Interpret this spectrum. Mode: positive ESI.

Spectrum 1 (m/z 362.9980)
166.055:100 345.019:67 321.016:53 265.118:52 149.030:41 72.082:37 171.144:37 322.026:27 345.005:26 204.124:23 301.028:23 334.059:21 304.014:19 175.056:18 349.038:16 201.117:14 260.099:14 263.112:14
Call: Small ions: 72.082 C4H10N+. Formula: undetermined. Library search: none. Observed at 2.1 min.

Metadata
Species: Lecanicillium psalliotae
Instrument: Xevo TQ MS
Medium: brown rice
Strain: H35
Dataset: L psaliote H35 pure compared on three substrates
